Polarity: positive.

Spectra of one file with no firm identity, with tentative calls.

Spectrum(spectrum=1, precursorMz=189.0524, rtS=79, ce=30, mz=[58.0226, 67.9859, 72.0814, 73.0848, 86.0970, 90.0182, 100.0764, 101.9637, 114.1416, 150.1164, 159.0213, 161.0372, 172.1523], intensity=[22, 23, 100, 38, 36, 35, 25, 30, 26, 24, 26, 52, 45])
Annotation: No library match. No formula scored well. By mass alone: 72.0814 C4H10N+.

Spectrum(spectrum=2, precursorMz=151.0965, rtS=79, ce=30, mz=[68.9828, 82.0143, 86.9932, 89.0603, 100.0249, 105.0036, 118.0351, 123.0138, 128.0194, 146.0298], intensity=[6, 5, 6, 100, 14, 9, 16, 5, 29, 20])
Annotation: Likely Triethylene glycol, OCCOCCOCCO (C6H14O4, [M+H]+). Class: Organooxygen compounds. (p = 0.79).
Peak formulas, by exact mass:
89.0603: C4H9O2+ (piece *CCOCCO)
Possible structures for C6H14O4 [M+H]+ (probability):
79% Triethylene glycol, OCCOCCOCCO
21% something else

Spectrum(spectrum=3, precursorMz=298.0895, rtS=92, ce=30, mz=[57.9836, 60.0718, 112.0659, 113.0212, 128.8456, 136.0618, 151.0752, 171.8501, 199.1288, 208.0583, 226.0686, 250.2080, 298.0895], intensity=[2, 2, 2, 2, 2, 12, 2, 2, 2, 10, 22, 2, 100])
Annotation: Tentative composition C11H17NNaO7+. (p = 0.67).
Peak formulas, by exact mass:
113.0212: C3H6NaO3+
136.0618: C4H10NO4+
151.0752: C9H11O2+
208.0583: C8H11NNaO4+ loss of C3H6O3
226.0686: C8H13NNaO5+ loss of C3H4O2
298.0895: C11H17NNaO7+ precursor
Possible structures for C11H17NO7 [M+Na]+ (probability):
34% CC(O)=NC1C2OCC(O2)C(O)C1OC(C)C(=O)O
4% CC(=O)NC1C2COC(O2)C(O)C1OC(C)C(=O)O
62% something else

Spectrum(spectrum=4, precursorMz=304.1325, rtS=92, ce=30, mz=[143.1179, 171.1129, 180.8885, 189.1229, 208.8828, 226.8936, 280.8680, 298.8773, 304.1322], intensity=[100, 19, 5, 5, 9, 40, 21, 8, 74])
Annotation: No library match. No formula scored well. By mass alone: 171.1129 C8H15N2O2+, 143.1179 C7H15N2O+.

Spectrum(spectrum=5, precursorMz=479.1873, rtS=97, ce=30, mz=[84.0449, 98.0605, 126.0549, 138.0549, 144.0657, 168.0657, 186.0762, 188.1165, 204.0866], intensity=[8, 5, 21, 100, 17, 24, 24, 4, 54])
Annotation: [M+H-H2O]+ of C19H32N2O13; probably (NAG)(NAM)-None, CC(=O)NC1C(OC2C(CO)OC(O)C(NC(C)=O)C2OC(C)C(=O)O)OC(CO)C(O)C1O or a near isomer. Class: Organooxygen compounds. (p = 0.81).
Peak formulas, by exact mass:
84.0449: C4H6NO+
98.0605: C5H8NO+
126.0549: C6H8NO2+
138.0549: C7H8NO2+
144.0657: C6H10NO3+
168.0657: C8H10NO3+
186.0762: C8H12NO4+
204.0866: C8H14NO5+
Possible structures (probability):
48% (NAG)(NAM)-None, CC(=O)NC1C(OC2C(CO)OC(O)C(NC(C)=O)C2OC(C)C(=O)O)OC(CO)C(O)C1O as [M+H-H2O]+
7% (NAG)(anNAM)-None, CC(=O)NC1C(OC2C3COC(O3)C(NC(C)=O)C2OC(C)C(=O)O)OC(CO)C(O)C1O as [M+H]+
7% beta-MurNAc-(1->4)-GlcpNAc, CC(=O)NC1C(O)OC(CO)C(OC2OC(CO)C(O)C(OC(C)C(=O)O)C2NC(C)=O)C1O as [M+H-H2O]+
3% CC(=O)NC1C(OC(=O)C(C)OC2C(O)C(CO)OC(O)C2NC(C)=O)OC(CO)C(O)C1O as [M+H-H2O]+
35% something else

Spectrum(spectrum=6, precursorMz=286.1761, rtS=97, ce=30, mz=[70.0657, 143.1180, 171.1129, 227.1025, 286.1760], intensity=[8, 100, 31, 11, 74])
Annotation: Tentative composition C13H24N3O4+. Class: Carboxylic acids and derivatives. (p = 0.65).
Peak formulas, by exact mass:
70.0657: C4H8N+
143.1180: C7H15N2O+
171.1129: C8H15N2O2+
227.1025: C10H15N2O4+ loss of C3H9N
286.1760: C13H24N3O4+ precursor

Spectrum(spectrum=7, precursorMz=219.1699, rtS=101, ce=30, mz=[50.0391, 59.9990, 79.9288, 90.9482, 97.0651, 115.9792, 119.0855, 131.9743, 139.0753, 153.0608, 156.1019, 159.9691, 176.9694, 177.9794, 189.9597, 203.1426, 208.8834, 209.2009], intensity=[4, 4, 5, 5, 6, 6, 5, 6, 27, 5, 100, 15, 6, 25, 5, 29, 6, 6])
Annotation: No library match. No formula scored well.

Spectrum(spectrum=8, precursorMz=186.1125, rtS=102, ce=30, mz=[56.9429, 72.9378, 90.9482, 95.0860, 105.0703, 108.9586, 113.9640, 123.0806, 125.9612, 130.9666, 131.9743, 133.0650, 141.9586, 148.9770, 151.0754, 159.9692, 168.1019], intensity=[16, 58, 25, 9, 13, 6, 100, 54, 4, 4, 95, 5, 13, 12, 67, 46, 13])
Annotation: Tentative composition C9H16NO3+. Much of the strong signal is not assigned to this ion.

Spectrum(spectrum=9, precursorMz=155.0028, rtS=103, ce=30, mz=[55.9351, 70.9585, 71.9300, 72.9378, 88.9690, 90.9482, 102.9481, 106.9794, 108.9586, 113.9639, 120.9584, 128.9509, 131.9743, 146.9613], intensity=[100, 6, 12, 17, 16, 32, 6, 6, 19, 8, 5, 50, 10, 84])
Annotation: Likely inorganic or metal-containing ion. (p = 0.80)

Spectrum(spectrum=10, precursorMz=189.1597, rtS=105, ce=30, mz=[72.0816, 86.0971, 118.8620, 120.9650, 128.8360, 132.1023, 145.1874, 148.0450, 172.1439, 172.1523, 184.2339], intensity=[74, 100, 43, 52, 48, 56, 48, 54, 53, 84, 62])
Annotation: Tentative composition C9H21N2O2+. Much of the strong signal is not assigned to this ion.

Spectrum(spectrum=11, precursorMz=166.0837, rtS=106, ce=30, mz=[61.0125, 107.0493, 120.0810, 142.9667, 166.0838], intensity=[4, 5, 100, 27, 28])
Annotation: Ion formula C7H13NNaO2+; adduct and structure open. This ion alone may not settle the call.

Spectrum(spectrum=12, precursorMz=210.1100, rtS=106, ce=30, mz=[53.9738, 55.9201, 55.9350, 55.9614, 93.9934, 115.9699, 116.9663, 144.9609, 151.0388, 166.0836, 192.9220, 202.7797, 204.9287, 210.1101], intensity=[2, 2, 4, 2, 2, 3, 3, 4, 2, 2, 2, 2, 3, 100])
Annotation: Ion formula C9H17NNaO3+; adduct and structure open. This ion alone may not settle the call.

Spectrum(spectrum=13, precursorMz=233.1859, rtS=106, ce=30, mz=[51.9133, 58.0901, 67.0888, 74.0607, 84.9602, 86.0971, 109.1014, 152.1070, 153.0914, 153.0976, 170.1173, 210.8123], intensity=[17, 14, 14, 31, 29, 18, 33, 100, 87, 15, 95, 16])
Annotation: Tentative composition C11H25N2O3+. (p = 0.53).
Peak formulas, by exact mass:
74.0607: C3H8NO+
86.0971: C5H12N+
109.1014: C8H13+
152.1070: C9H14NO+ loss of C2H11NO2
170.1173: C9H16NO2+ loss of C2H9NO

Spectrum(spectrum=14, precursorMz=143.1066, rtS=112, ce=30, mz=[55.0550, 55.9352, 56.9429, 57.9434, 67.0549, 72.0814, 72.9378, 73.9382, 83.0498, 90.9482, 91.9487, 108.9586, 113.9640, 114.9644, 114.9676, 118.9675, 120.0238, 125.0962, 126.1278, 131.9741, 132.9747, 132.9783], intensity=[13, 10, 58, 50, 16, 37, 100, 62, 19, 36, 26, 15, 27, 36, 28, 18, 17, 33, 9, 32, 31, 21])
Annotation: Tentative composition C8H15O2+. Much of the strong signal is not assigned to this ion.

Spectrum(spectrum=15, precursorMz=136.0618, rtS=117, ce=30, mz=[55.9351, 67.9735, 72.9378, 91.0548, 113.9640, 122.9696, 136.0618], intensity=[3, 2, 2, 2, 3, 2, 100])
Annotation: Tentative composition C5H6N5+. This spectrum alone may not be enough to confirm it.

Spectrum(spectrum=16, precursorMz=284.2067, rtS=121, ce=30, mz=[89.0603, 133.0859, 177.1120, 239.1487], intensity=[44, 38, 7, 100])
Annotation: Tentatively 3,6,9,12,15-Pentaoxaheptadecan-1-ol, CCOCCOCCOCCOCCOCCO (C12H26O6, [M+NH4]+). (p = 0.54).
Peak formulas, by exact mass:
89.0603: C4H9O2+
133.0859: C6H13O3+
239.1487: C10H23O6+ loss of C2H7N
Possible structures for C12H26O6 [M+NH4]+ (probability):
54% 3,6,9,12,15-Pentaoxaheptadecan-1-ol, CCOCCOCCOCCOCCOCCO
46% something else

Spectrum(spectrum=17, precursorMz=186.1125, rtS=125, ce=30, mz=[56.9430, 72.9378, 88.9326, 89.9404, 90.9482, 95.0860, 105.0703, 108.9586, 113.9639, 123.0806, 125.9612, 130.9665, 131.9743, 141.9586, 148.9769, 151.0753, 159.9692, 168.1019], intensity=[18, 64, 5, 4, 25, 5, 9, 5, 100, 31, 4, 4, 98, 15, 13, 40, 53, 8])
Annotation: Tentative composition C9H16NO3+. Much of the strong signal is not assigned to this ion.

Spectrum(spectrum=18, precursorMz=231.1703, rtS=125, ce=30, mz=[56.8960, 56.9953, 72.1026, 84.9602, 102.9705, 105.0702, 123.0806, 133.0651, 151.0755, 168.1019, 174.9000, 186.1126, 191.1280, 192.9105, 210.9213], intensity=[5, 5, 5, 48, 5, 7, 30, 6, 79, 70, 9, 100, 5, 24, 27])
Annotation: Tentative composition C11H23N2O3+. This spectrum alone may not be enough to confirm it. (p = 0.70).
Peak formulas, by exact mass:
105.0702: C8H9+
123.0806: C8H11O+
168.1019: C9H14NO2+ loss of C2H9NO
186.1126: C9H16NO3+ loss of C2H7N

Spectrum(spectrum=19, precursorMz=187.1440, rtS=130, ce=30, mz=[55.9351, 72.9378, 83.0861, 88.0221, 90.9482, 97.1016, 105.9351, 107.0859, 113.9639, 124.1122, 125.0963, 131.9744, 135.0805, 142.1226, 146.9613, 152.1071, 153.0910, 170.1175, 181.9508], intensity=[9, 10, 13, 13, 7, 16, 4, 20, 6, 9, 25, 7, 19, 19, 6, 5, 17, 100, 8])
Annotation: Ion C9H19N2O2+, likely [M+H]+ of C9H18N2O2; structure open. (p = 0.87).
Peak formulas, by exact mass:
83.0861: C6H11+
97.1016: C7H13+ loss of C2H6N2O2
107.0859: C8H11+ loss of CH8N2O2
124.1122: C8H14N+ loss of CH5NO2
125.0963: C8H13O+ loss of CH6N2O
142.1226: C8H16NO+ loss of CH3NO
152.1071: C9H14NO+ loss of H2O + NH3
170.1175: C9H16NO2+ loss of NH3
Possible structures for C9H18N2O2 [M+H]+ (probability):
48% nonanediamide, NC(=O)CCCCCCCC(N)=O
52% something else

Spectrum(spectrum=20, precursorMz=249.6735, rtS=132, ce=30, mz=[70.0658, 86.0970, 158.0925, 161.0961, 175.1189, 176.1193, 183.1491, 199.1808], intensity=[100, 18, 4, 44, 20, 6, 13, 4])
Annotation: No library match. No formula scored well.

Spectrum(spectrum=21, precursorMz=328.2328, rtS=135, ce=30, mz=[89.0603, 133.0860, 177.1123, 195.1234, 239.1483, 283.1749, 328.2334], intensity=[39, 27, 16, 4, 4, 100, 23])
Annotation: Tentative composition C14H34NO7+.

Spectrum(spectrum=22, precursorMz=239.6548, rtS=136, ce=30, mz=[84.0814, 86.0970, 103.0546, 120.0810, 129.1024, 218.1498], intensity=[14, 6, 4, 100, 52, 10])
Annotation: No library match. No formula scored well.
